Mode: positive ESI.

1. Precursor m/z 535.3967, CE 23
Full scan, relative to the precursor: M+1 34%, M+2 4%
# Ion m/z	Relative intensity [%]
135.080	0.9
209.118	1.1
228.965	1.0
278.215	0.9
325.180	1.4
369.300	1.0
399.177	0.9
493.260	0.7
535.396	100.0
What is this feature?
Tentative composition C30H56NaO6+. This ion alone may not settle the call. RT 17.2 min.

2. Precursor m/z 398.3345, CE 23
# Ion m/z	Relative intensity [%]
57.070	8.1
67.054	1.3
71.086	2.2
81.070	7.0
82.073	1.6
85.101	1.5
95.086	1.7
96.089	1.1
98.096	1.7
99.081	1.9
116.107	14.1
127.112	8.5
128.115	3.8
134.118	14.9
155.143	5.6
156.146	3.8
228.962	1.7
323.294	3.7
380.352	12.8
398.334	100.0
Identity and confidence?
Composition C24H45O4+; not identified further. The selected precursor is its M+1 isotope peak. The spectrum may be mixed. RT 17.2 min.

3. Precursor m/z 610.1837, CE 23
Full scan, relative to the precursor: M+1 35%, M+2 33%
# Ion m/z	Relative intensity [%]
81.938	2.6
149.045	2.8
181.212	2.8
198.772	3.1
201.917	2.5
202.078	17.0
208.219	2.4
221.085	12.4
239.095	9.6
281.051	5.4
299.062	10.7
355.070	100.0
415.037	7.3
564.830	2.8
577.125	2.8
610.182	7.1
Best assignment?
Likely siloxane background ion. Estimated probability 0.95. RT 17.2 min.

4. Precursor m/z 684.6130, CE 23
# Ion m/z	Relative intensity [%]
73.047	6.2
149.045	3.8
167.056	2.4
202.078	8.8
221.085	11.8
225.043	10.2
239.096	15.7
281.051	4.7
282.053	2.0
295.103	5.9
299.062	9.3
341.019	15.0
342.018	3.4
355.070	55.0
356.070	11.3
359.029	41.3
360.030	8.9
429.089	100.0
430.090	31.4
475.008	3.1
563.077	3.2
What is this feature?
Likely siloxane background ion. Estimated probability 0.95. The spectrum may be mixed. RT 17.2 min.

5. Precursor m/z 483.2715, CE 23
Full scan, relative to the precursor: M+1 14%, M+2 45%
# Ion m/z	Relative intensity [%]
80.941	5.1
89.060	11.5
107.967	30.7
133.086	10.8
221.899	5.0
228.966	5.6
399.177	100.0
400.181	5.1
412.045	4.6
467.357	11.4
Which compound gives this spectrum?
Unassigned. RT 17.2 min.

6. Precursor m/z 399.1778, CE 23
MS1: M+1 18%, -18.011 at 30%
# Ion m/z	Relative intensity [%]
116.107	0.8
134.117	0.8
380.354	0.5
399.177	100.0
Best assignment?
Tentative composition C21H28NaO6+. This ion alone may not settle the call. RT 17.2 min.

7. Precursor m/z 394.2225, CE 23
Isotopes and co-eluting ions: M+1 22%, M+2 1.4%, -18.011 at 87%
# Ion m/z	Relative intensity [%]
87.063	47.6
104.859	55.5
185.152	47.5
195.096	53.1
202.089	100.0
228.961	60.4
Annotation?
Tentative composition C21H32NO6+. This scan alone may not settle the call. RT 17.2 min.

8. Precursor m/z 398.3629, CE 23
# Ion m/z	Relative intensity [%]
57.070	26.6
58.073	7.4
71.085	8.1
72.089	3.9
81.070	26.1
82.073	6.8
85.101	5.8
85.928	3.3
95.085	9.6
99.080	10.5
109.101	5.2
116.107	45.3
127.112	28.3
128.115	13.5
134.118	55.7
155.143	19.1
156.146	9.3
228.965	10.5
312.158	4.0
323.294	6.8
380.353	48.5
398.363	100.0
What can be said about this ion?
Formula candidates: C24H48NO3+, score 0.95. If right, neutral C24H47NO3, [M+H]+. Under C24H48NO3+: assigned ions: 380.353 C24H46NO2+, 323.294 C21H39O2+, 155.143 C10H19O+, 134.118 C6H16NO2+, 127.112 C8H15O+, 116.107 C6H14NO+, 109.101 C8H13+, 99.080 C6H11O+, 95.085 C7H11+, 85.101 C6H13+, 81.070 C6H9+, 71.085 C5H11+, 57.070 C4H9+. Neutral losses: H2O to 380.353. The spectrum may be mixed. RT 17.2 min.

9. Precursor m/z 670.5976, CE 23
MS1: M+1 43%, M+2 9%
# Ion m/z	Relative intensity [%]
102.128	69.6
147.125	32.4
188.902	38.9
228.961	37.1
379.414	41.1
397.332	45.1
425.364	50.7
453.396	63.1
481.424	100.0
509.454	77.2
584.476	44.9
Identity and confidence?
Composition C40H80NO6+; not identified further. RT 17.3 min.

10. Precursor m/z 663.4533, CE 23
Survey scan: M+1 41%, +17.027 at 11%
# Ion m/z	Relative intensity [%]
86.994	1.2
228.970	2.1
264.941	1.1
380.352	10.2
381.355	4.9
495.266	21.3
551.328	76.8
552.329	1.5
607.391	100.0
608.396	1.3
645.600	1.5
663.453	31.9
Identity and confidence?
Likely Tris(2,4-di-tert-butylphenyl)phosphate, CC(C)(C)c1ccc(OP(=O)(Oc2ccc(C(C)(C)C)cc2C(C)(C)C)Oc2ccc(C(C)(C)C)cc2C(C)(C)C)c(C(C)(C)C)c1 (C42H63O4P, [M+H]+). Estimated probability 0.78. RT 17.3 min.
Fragment ions: m/z 663.453 C42H64O4P+ (precursor) | m/z 607.391 C38H56O4P+ (C4H8 lost) | m/z 551.328 C34H48O4P+ | m/z 495.266 C30H40O4P+
Candidates for C42H63O4P [M+H]+, with the chance of each: Tris(2,4-di-tert-butylphenyl)phosphate, CC(C)(C)c1ccc(OP(=O)(Oc2ccc(C(C)(C)C)cc2C(C)(C)C)Oc2ccc(C(C)(C)C)cc2C(C)(C)C)c(C(C)(C)C)c1 78% | not listed 22%

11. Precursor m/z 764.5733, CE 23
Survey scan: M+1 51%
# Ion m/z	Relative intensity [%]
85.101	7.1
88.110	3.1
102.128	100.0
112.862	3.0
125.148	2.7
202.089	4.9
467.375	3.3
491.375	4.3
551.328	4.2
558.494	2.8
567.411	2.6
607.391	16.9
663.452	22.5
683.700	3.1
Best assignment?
No annotation. RT 17.3 min.

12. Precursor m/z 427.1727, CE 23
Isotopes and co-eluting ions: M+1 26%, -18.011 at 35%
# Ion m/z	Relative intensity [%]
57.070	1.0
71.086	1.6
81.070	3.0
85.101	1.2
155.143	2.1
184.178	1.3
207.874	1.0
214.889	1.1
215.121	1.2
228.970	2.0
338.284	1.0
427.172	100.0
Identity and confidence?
Tentative composition C22H28NaO7+. This ion alone may not settle the call. Estimated probability 0.64. RT 17.3 min.
Fragment ions: m/z 427.172 C22H28NaO7+ (precursor) | m/z 155.143 C10H19O+ | m/z 85.101 C6H13+ | m/z 81.070 C6H9+ | m/z 71.086 C5H11+ | m/z 57.070 C4H9+

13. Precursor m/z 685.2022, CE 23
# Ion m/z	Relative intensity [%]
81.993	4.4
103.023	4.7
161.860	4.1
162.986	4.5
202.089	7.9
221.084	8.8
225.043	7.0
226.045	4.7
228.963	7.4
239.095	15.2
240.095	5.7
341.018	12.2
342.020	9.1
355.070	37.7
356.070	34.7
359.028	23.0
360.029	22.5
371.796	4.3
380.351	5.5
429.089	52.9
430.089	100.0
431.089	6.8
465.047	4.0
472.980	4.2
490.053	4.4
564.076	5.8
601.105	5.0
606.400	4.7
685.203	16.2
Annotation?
Likely siloxane background ion. Estimated probability 0.95. The spectrum may be mixed. RT 17.3 min.

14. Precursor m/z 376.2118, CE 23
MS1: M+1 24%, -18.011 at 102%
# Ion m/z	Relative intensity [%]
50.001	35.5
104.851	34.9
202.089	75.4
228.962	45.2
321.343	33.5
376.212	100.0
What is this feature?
Tentative composition C21H30NO5+. This scan alone may not settle the call. Some main peaks are unassigned, so the spectrum may be mixed. RT 17.3 min.

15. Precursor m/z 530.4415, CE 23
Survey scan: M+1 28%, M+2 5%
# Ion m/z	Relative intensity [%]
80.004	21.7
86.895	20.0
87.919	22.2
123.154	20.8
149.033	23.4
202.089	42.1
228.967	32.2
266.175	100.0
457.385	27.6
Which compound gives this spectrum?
Composition C30H60NO6+; not identified further. This scan alone may not settle the call. Some main peaks are unassigned, so the spectrum may be mixed. RT 17.3 min.

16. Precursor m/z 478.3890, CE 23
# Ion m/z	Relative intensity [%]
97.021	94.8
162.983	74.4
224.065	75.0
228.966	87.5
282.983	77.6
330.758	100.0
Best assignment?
Tentative composition C29H52NO4+. This scan alone may not settle the call. Some main peaks are unassigned, so the spectrum may be mixed. The spectrum may be mixed. RT 17.3 min.

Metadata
Source: Homo sapiens
Instrument: Thermo Orbitrap Exploris 240
Study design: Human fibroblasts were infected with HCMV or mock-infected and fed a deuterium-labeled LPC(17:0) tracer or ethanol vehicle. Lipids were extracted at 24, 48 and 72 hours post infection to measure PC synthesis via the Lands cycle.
Material: cultured fibroblast cells
Time: 48 hours post infection
Treatment: HCMV infection (TB40/E-GFP)
Strain: HFF-hTERT fibroblasts
Dataset: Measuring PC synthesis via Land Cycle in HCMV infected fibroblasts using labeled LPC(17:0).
